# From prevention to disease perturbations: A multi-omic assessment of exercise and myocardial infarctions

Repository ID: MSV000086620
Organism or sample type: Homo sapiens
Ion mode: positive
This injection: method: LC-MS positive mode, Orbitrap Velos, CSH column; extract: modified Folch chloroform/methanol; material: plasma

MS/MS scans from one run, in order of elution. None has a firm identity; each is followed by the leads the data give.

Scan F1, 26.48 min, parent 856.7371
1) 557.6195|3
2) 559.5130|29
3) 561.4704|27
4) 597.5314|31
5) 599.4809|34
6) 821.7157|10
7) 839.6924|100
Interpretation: Best ion formula, uncertain: C54H98NO6+.

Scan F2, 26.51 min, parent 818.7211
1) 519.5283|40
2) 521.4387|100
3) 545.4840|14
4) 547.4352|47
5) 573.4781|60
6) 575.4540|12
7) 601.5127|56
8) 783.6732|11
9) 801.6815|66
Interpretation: Composition C51H96NO6+; not identified further.

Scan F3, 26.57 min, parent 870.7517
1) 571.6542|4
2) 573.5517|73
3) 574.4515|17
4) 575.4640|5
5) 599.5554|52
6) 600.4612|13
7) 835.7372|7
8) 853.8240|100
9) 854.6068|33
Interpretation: Best ion formula, uncertain: C55H100NO6+. A better scan would help confirm this.

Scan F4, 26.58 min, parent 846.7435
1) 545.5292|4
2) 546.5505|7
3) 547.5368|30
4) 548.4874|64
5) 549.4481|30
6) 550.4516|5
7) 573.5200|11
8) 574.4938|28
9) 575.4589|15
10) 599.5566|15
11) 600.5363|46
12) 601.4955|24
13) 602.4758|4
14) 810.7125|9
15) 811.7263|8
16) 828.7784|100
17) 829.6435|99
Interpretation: Best ion formula, uncertain: C53H98NO6+. The selected precursor is its M+2 isotope peak.

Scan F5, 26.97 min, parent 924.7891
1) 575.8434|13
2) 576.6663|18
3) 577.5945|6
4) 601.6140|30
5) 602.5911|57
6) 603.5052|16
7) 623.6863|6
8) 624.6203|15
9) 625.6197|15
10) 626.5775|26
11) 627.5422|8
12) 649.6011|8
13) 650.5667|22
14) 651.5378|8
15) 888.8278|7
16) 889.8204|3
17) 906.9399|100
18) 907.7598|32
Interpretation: Composition C59H104NO6+; not identified further. The selected precursor is its M+2 isotope peak.

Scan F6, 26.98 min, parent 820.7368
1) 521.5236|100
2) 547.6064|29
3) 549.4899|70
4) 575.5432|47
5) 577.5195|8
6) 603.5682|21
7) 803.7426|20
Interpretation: Best ion formula, uncertain: C51H98NO6+.

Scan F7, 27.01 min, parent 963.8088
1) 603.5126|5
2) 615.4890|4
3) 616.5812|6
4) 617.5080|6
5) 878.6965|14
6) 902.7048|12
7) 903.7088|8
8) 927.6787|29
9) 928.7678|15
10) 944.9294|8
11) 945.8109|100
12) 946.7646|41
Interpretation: Best ion formula, uncertain: C61H107N2O6+. This ion alone may not settle the call.

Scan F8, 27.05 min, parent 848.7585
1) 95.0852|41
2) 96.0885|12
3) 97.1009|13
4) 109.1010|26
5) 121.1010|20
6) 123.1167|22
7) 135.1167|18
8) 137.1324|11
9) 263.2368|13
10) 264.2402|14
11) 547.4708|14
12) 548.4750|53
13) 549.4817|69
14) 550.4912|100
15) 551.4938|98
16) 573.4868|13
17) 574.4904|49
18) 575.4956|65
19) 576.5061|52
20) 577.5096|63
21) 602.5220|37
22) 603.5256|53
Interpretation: Composition C53H100NO6+; not identified further. The selected precursor is its M+2 isotope peak.

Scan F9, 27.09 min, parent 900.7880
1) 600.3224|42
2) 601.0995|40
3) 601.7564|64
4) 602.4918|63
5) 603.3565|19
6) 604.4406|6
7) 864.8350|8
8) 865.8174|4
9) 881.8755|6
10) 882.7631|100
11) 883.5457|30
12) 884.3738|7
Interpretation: Best ion formula, uncertain: C57H104NO6+. The selected precursor is its M+2 isotope peak.

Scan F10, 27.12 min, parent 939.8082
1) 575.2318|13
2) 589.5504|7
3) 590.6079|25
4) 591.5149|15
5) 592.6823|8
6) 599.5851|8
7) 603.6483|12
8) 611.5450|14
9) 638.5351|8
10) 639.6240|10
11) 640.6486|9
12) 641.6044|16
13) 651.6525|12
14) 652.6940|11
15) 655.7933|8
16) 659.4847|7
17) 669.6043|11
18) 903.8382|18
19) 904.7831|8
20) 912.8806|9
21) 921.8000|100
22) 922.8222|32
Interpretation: Neutral losses: H2O to 921.8000. Best ion formula, uncertain: C59H107N2O6+. This ion alone may not settle the call. (p = 0.81)

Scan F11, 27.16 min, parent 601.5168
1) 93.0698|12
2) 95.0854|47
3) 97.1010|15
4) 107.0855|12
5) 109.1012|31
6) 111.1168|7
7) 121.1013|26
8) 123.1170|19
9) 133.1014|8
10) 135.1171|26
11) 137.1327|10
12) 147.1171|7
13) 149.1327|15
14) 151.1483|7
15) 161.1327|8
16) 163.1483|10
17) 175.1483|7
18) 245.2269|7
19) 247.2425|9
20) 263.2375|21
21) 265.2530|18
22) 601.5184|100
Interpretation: Best ion formula, uncertain: C39H69O4+. (p = 0.85)

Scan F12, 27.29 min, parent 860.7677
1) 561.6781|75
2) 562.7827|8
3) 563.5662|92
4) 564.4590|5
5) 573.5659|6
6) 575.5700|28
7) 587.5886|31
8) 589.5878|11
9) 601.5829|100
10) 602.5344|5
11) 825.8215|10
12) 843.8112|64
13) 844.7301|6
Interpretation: Best ion formula, uncertain: C54H102NO6+.

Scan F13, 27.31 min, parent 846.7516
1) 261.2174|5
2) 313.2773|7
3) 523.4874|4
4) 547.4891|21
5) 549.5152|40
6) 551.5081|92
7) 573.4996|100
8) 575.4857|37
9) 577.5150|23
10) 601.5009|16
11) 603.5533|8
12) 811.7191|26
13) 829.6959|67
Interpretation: Neutral losses: H2O + NH3 to 811.7191. Composition C53H100NO6+; not identified further.

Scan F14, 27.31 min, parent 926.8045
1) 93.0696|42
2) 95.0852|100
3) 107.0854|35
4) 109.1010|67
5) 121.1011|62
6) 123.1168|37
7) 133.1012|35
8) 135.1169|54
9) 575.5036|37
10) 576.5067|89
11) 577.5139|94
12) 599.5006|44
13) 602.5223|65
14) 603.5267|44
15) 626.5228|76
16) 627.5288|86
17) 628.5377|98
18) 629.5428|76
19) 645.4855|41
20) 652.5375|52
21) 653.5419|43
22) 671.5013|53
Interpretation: Composition C59H106NO6+; not identified further. The selected precursor is its M+2 isotope peak.

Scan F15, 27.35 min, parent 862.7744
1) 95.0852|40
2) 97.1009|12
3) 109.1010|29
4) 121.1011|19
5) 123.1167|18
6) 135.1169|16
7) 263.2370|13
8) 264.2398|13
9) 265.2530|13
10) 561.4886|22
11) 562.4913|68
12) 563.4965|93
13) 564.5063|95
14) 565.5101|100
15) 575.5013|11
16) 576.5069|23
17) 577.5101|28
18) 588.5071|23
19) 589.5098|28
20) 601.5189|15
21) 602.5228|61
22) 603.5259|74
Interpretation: Best ion formula, uncertain: C54H102NO6+. The selected precursor is its M+2 isotope peak.

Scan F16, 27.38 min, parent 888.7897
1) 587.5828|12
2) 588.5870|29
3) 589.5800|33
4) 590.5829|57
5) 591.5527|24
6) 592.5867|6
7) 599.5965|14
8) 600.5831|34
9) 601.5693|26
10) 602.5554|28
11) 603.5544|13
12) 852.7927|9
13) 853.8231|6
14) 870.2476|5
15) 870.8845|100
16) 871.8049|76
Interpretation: Composition C56H104NO6+; not identified further. The selected precursor is its M+2 isotope peak.

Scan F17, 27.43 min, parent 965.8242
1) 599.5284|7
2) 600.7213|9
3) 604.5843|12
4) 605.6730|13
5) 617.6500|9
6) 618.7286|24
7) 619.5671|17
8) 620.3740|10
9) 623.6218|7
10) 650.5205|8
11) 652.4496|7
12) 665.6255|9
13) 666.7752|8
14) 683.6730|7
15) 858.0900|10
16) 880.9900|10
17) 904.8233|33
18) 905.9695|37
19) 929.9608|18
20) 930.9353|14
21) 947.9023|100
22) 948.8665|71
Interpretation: Best ion formula, uncertain: C61H109N2O6+. This ion alone may not settle the call.

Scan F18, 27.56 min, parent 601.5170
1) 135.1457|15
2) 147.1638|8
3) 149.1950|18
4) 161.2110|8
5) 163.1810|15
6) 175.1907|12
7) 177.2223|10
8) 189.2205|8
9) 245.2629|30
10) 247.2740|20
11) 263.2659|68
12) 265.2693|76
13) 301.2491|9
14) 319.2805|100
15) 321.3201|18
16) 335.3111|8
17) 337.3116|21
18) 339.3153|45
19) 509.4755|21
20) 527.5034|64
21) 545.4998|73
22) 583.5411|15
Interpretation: Best ion formula, uncertain: C39H69O4+. A better scan would help confirm this. Much of the strong signal is not assigned to this ion.

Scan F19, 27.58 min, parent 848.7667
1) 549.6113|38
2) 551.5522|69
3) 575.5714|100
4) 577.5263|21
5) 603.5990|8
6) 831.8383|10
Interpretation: Composition C53H102NO6+; not identified further. A better scan would help confirm this.

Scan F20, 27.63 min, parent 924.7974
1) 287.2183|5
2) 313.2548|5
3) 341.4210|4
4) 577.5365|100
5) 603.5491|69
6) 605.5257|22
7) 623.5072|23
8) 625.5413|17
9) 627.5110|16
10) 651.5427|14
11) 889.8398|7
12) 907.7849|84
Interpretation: Best ion formula, uncertain: C59H106NO6+.

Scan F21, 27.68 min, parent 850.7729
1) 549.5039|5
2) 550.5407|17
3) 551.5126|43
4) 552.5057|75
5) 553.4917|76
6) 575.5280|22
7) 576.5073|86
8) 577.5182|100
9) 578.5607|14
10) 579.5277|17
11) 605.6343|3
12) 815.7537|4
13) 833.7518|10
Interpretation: Best ion formula, uncertain: C53H102NO6+. The selected precursor is its M+2 isotope peak.

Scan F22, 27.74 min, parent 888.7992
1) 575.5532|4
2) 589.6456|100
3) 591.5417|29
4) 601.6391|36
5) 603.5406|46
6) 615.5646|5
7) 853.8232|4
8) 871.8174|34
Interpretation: Best ion formula, uncertain: C56H106NO6+. A better scan would help confirm this.
